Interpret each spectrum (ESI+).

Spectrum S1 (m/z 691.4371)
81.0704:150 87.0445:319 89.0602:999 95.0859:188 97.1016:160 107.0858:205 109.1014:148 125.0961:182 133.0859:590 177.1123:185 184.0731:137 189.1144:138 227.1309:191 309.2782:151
Small ions: 133.0859 C6H13O3+, 109.1014 C8H13+, 107.0858 C8H11+, 97.1016 C7H13+, 95.0859 C7H11+, 89.0602 C4H9O2+, 87.0445 C4H7O2+, 81.0704 C6H9+. Possible markers: 133.0859 (polyethylene glycol unit), 89.0602 (polyethylene glycol unit). Tentative formulas, best first: C34H63N2O12+ (100% of fragment height). RT 310 s.

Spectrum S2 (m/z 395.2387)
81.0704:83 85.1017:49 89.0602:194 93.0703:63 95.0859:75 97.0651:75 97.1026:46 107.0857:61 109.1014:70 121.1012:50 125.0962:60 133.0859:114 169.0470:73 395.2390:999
Small ions: 133.0859 C6H13O3+, 121.1012 C9H13+, 109.1014 C8H13+, 107.0857 C8H11+, 97.0651 C6H9O+, 95.0859 C7H11+, 93.0703 C7H9+, 89.0602 C4H9O2+, 85.1017 C6H13+, 81.0704 C6H9+. Possible markers: 133.0859 (polyethylene glycol unit), 89.0602 (polyethylene glycol unit). Tentative formulas, best first: C17H35N2O8+ (82% of fragment height). RT 311 s.

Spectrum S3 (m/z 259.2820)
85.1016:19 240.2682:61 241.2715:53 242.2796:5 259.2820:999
Ion formula probably C16H36NO+. What was isolated is the M+1 isotope of that ion. RT 311 s.

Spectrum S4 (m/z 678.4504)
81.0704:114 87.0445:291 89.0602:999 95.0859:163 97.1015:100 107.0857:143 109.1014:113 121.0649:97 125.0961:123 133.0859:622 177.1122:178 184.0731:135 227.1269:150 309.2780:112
Small ions: 133.0859 C6H13O3+, 121.0649 C8H9O+, 109.1014 C8H13+, 107.0857 C8H11+, 97.1015 C7H13+, 95.0859 C7H11+, 89.0602 C4H9O2+, 87.0445 C4H7O2+, 81.0704 C6H9+. Possible markers: 133.0859 (polyethylene glycol unit), 89.0602 (polyethylene glycol unit). RT 312 s.

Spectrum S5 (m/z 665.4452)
81.0704:19[C6H9+] 87.0445:49[C4H7O2+] 89.0601:184[C4H9O2+] 95.0859:25[C7H11+] 107.0857:24[C8H11+] 109.1014:23[C8H13+] 121.0648:19[C8H9O+] 125.0961:24 133.0859:105[C6H13O3+] 177.1122:35[C8H17O4+] 184.0731:21[C9H12O4+•] 227.1272:21[C12H19O4+] 309.2781:27 665.4441:999[C32H66NaO12+ precursor]
Ion C32H66NaO12+, likely [M+Na]+ of C32H66O12; structure open. Another ion of the same compound would help confirm this. RT 312 s.

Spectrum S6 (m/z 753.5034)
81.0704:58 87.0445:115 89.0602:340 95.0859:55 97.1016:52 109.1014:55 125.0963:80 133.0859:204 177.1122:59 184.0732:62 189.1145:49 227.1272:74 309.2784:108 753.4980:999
Small ions: 133.0859 C6H13O3+, 109.1014 C8H13+, 97.1016 C7H13+, 95.0859 C7H11+, 89.0602 C4H9O2+, 87.0445 C4H7O2+, 81.0704 C6H9+. Possible markers: 133.0859 (polyethylene glycol unit), 89.0602 (polyethylene glycol unit). RT 313 s.

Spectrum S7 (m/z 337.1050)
81.0704:77[C6H9+] 83.0861:40[C6H11+] 89.0601:38 91.0547:61[C7H7+] 93.0713:47 95.0859:94[C7H11+] 107.0858:53[C8H11+] 109.0663:26 109.1027:49 121.1013:38[C9H13+] 123.1169:30 133.1012:33[C10H13+] 135.1185:31 337.1042:999[C18H18NaO5+ precursor]
Ion C18H18NaO5+, likely [M+Na]+ of C18H18O5; structure open. RT 314 s.

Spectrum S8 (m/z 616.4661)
85.1017:168[C6H13+] 87.0445:168[C4H7O2+] 89.0602:999[C4H9O2+] 95.0859:52[C7H11+] 102.0679:62 107.0857:51[C8H11+] 109.1014:55[C8H13+] 117.0912:83[C6H13O2+] 121.0650:65[C8H9O+] 125.0961:63 133.0859:584[C6H13O3+] 177.1120:187[C8H17O4+] 227.1271:68[C12H19O4+] 309.2781:70[C20H37O2+]
Tentatively CCCCCCCCCCOCCOCCOCCOCCOCCOCCOCCOCCOCCOCCO or a related isomer (C30H62O11, [M+NH4]+). RT 315 s.
Structure candidates for C30H62O11 [M+NH4]+, most likely first: 0.57 CCCCCCCCCCOCCOCCOCCOCCOCCOCCOCCOCCOCCOCCO; 0.43 none of these

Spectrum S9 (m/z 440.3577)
81.0704:41[C6H9+] 83.0860:47[C6H11+] 85.1017:238[C6H13+] 89.0602:999[C4H9O2+] 90.0634:46 95.0859:42[C7H11+] 133.0859:516[C6H13O3+] 134.0892:43 177.1120:177[C8H17O4+] 229.2159:79[C14H29O2+] 242.1746:115[C13H24NO3+ (loss of C9H26O4)] 283.1747:175[C12H27O7+ (loss of C10H23N)] 423.3310:205[C22H47O7+ (loss of NH3)] 424.3356:63
Tentatively CCCCCCCCCCOCCOCCOCCOCCOCCOCCO or a related isomer (C22H46O7, [M+NH4]+). Class: Organooxygen compounds. RT 315 s.
Structure candidates for C22H46O7 [M+NH4]+, most likely first: 0.40 CCCCCCCCCCOCCOCCOCCOCCOCCOCCO; 0.06 CC(C)CCCCCCCOCCOCCOCCOCCOCCOCCO; 0.54 none of these

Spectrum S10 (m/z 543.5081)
81.0704:127[C6H9+] 83.0860:167[C6H11+] 89.0602:480 95.0859:157[C7H11+] 97.1015:145[C7H13+] 125.0962:169 133.0859:272 189.1120:126[C9H17O4+] 213.1118:125[C11H17O4+] 227.1272:159[C12H19O4+] 255.2313:254[C16H31O2+] 272.2580:999[C16H34NO2+] 273.2613:226 309.2782:397
Ion formula probably C32H67N2O4+. Another ion of the same compound would help confirm this. RT 320 s.

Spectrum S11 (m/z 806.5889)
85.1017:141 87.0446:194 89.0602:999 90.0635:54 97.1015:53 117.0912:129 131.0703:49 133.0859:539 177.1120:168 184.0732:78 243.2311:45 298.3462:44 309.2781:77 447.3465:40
Small ions: 133.0859 C6H13O3+, 117.0912 C6H13O2+, 97.1015 C7H13+, 89.0602 C4H9O2+, 87.0446 C4H7O2+, 85.1017 C6H13+. Possible markers: 133.0859 (polyethylene glycol unit), 89.0602 (polyethylene glycol unit). RT 321 s.

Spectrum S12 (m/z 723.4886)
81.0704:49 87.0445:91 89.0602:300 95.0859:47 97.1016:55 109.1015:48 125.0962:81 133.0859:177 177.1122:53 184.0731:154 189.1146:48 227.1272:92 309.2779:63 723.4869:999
Small ions: 133.0859 C6H13O3+, 109.1015 C8H13+, 97.1016 C7H13+, 95.0859 C7H11+, 89.0602 C4H9O2+, 87.0445 C4H7O2+, 81.0704 C6H9+. Possible markers: 133.0859 (polyethylene glycol unit), 89.0602 (polyethylene glycol unit). RT 322 s.

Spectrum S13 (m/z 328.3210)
85.1017:25[C6H13+] 95.0859:12[C7H11+] 99.0920:40 100.0760:25[C5H10NO+] 104.0709:238[C4H10NO2+] 105.0744:11 106.0501:24 268.2631:206[C17H34NO+ (loss of C3H8O)] 269.2666:33 328.3205:999[C20H42NO2+ precursor]
Ion C20H42NO2+, likely [M+H]+ of C20H41NO2; structure open. RT 322 s.
Structure candidates for C20H41NO2 [M+H]+, most likely first: 0.24 carboxymethyl-hexadecyl-dimethylazanium, CCCCCCCCCCCCCCCC[N+](C)(C)CC(=O)[O-]; 0.76 none of these

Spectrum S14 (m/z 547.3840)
85.1017:110[C6H13+] 87.0445:43[C4H7O2+] 89.0602:709[C4H9O2+] 97.1015:52[C7H13+] 125.0961:48 133.0859:416[C6H13O3+] 177.1120:139[C8H17O4+] 189.1119:36[C9H17O4+] 257.2470:67[C16H33O2+] 283.1747:106[C12H27O7+] 451.3622:388[C24H51O7+ (loss of C3H5NaO2)] 452.3658:86 468.3888:53 547.3813:999[C27H56NaO9+ precursor]
Ion formula probably C27H56NaO9+. Another ion of the same compound would help confirm this. RT 324 s.

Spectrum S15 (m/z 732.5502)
85.1016:148[C6H13+] 87.0445:128[C4H7O2+] 89.0601:999[C4H9O2+] 90.0634:43 97.1015:49[C7H13+] 117.0911:96[C6H13O2+] 133.0858:563[C6H13O3+] 177.1118:186[C8H17O4+] 257.2469:55[C16H33O2+]
Tentatively CCCCCCCCCCCCOCCOCCOCCOCCOCCOCCOCCOCCOCCOCCOCCOCCO or a related isomer (C36H74O13, [M+NH4]+). Class: Organooxygen compounds. RT 329 s.
Structure candidates for C36H74O13 [M+NH4]+, most likely first: 0.54 CCCCCCCCCCCCOCCOCCOCCOCCOCCOCCOCCOCCOCCOCCOCCOCCO; 0.46 none of these

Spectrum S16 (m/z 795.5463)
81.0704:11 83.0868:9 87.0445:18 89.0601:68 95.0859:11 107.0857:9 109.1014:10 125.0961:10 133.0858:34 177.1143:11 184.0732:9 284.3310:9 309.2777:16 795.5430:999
Small ions: 133.0858 C6H13O3+, 109.1014 C8H13+, 107.0857 C8H11+, 95.0859 C7H11+, 89.0601 C4H9O2+, 87.0445 C4H7O2+, 81.0704 C6H9+. Possible markers: 133.0858 (polyethylene glycol unit), 89.0601 (polyethylene glycol unit). RT 330 s.

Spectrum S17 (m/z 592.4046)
83.0860:182[C6H11+] 89.0601:244[C4H9O2+] 97.1015:563[C7H13+] 107.0858:176[C8H11+] 109.1014:439[C8H13+] 125.0961:743 173.1172:162[C9H17O3+] 189.1119:670[C9H17O4+] 227.1274:961[C12H19O4+] 228.1309:151 229.1431:164[C12H21O4+] 245.1379:450[C12H21O5+] 399.2372:999 400.2404:288
Ion C30H58NO10+, likely [M+NH4]+ of C30H54O10; structure open. RT 341 s.

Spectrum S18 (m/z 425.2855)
81.0704:18[C6H9+] 83.0861:10[C6H11+] 85.1017:12[C6H13+] 87.0445:16[C4H7O2+] 89.0601:30 93.0703:8[C7H9+] 95.0859:24[C7H11+] 97.1016:8[C7H13+] 109.1014:16[C8H13+] 123.1170:11[C9H15+] 133.0858:15 254.2473:72 272.2583:10 425.2867:999[C22H42NaO6+ precursor]
Ion formula probably C22H42NaO6+. Another ion of the same compound would help confirm this. RT 344 s.

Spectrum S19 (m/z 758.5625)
87.0445:167[C4H7O2+] 89.0601:280[C4H9O2+] 117.0911:42[C6H13O2+] 133.0858:177[C6H13O3+] 173.1534:54[C10H21O2+] 177.1119:51[C8H17O4+] 283.2627:999[C18H35O2+] 284.2660:205
Tentatively CCCCCCCCCCCCCCCC(=O)OCCOCCOCCOCCOCCOCCOCCOCCOCCOCCOCCO or a related isomer (C38H76O13, [M+NH4]+). RT 349 s.
Structure candidates for C38H76O13 [M+NH4]+, most likely first: 0.63 CCCCCCCCCCCCCCCC(=O)OCCOCCOCCOCCOCCOCCOCCOCCOCCOCCOCCO; 0.37 none of these

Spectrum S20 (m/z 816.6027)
85.1025:181 87.0445:570[C4H7O2+] 89.0601:999[C4H9O2+] 101.0611:229 101.0975:130 115.0756:139[C6H11O2+] 115.1119:560[C7H15O+] 117.0911:536[C6H13O2+] 133.0858:592[C6H13O3+] 173.1534:783[C10H21O2+] 177.1121:182[C8H17O4+] 283.2626:170[C18H35O2+] 297.2782:405[C19H37O2+] 447.3466:152[C28H47O4+]
Ion C41H86NO14+, likely [M+NH4]+ of C41H82O14; structure open. A better scan would help confirm this. RT 353 s.
Structure candidates for C41H82O14 [M+NH4]+, most likely first: 0.16 CCCCCCCCCCCCCCCCC(=O)OCCOCCOCCOCCOCCOCCOCCOCCOCCOCCOCCOCCO (in silico); 0.84 none of these

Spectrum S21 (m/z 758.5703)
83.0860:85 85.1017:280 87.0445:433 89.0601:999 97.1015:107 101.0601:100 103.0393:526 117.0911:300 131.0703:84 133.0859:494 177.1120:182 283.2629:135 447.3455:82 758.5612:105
Tentatively CCCCCCCCCCCCCOCCCCOCCOCCOCCOCCOCCOCCOCCOCCOCCOCCOCCO or a related isomer (C39H80O13, [M+H]+). Class: Organooxygen compounds. What was isolated is the M+1 isotope of that ion. RT 356 s.

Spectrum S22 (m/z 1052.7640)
83.0861:47[C6H11+] 85.1016:159[C6H13+] 87.0445:233[C4H7O2+] 89.0601:999[C4H9O2+] 90.0634:41 97.1015:57[C7H13+] 117.0911:135[C6H13O2+] 131.0703:59[C6H11O3+] 133.0858:529[C6H13O3+] 177.1118:167[C8H17O4+] 447.3456:43[C28H47O4+]
Tentatively CCCCCCCCCCCCCCCCOCCOCCOCCOCCOCCOCCOCCOCCOCCOCCOCCOCCOCCOCCOCCOCCOCCOCCO or a related isomer (C52H106O19, [M+NH4]+). RT 356 s.
Structure candidates for C52H106O19 [M+NH4]+, most likely first: 0.68 CCCCCCCCCCCCCCCCOCCOCCOCCOCCOCCOCCOCCOCCOCCOCCOCCOCCOCCOCCOCCOCCOCCOCCO; 0.32 none of these

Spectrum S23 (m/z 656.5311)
83.0860:42[C6H11+] 85.1016:163[C6H13+] 87.0445:79[C4H7O2+] 89.0601:999 90.0634:42 97.1015:70[C7H13+] 117.0911:102[C6H13O2+] 133.0858:578 177.1119:200 313.3093:47[C20H41O2+] 639.5031:54[C34H71O10+ (loss of NH3)]
Tentatively CCCCCCCCCCCCCCCCOCCOCCOCCOCCOCCOCCOCCOCCOCCO or a related isomer (C34H70O10, [M+NH4]+). RT 359 s.
Structure candidates for C34H70O10 [M+NH4]+, most likely first: 0.67 CCCCCCCCCCCCCCCCOCCOCCOCCOCCOCCOCCOCCOCCOCCO; 0.33 none of these

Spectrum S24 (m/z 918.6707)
87.0445:93[C4H7O2+] 89.0601:324[C4H9O2+] 115.1120:50[C7H15O+] 117.0912:85[C6H13O2+] 133.0858:187[C6H13O3+] 173.1534:61[C10H21O2+] 177.1119:59[C8H17O4+] 311.2607:51 311.2938:999[C20H39O2+] 312.2972:221
Tentatively CCCCCCCCCCCCCCCCCC(=O)OCCOCCOCCOCCOCCOCCOCCOCCOCCOCCOCCOCCOCCOCCO or a related isomer (C46H92O16, [M+NH4]+). Class: Fatty Acyls. RT 360 s.
Structure candidates for C46H92O16 [M+NH4]+, most likely first: 0.69 CCCCCCCCCCCCCCCCCC(=O)OCCOCCOCCOCCOCCOCCOCCOCCOCCOCCOCCOCCOCCOCCO; 0.31 none of these

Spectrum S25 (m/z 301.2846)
240.2318:999[C15H30NO+ (loss of C2H7NO)] 241.2352:210 301.2845:133[C17H37N2O2+ precursor]
Likely lauramidopropyl dimethylamine oxide, CCCCCCCCCCCC(=O)NCCC[N+](C)(C)[O-] or a close isomer (C17H36N2O2, [M+H]+). Class: Fatty Acyls. RT 363 s.
Structure candidates for C17H36N2O2 [M+H]+, most likely first: 0.76 lauramidopropyl dimethylamine oxide, CCCCCCCCCCCC(=O)NCCC[N+](C)(C)[O-]; 0.24 none of these

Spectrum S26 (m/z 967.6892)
81.0712:11 87.0445:50[C4H7O2+] 89.0601:160[C4H9O2+] 95.0864:15[C7H11+] 97.1025:11 101.0612:32 117.0925:33 133.0860:88[C6H13O3+] 177.1146:21 309.2788:40[C20H37O2+] 311.2935:124[C20H39O2+] 312.2969:43 447.3510:10 967.6884:999[C49H100NaO16+ precursor]
Ion formula probably C49H100NaO16+. Another ion of the same compound would help confirm this. RT 364 s.

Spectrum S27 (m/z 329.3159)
268.2631:999[C17H34NO+ (loss of C2H7NO)] 269.2663:226 329.3158:116[C19H41N2O2+ precursor]
Likely N,N-dimethyl-3-(tetradecanoylamino)propan-1-amine oxide, CCCCCCCCCCCCCC(=O)NCCC[N+](C)(C)[O-] or a close isomer (C19H40N2O2, [M+H]+). Class: Fatty Acyls. RT 364 s.
Structure candidates for C19H40N2O2 [M+H]+, most likely first: 0.72 N,N-dimethyl-3-(tetradecanoylamino)propan-1-amine oxide, CCCCCCCCCCCCCC(=O)NCCC[N+](C)(C)[O-]; 0.28 none of these

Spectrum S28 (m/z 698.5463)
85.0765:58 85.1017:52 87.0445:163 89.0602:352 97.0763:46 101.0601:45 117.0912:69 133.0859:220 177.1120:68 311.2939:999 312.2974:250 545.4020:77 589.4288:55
Small ions: 133.0859 C6H13O3+, 117.0912 C6H13O2+, 89.0602 C4H9O2+, 87.0445 C4H7O2+, 85.1017 C6H13+, 85.0765 C4H9N2+. Possible markers: 133.0859 (polyethylene glycol unit), 89.0602 (polyethylene glycol unit). RT 364 s.

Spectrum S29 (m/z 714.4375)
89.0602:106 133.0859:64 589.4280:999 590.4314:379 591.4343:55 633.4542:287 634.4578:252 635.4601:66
Small ions: 133.0859 C6H13O3+, 89.0602 C4H9O2+. RT 366 s.

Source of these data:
Listed for the study as a whole: Homo sapiens, environmental samples
MS platform: Orbitrap (Q-Exactive)
Study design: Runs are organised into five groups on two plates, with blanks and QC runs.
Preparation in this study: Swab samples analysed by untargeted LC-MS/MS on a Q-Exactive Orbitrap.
Run details: material: swab
MassIVE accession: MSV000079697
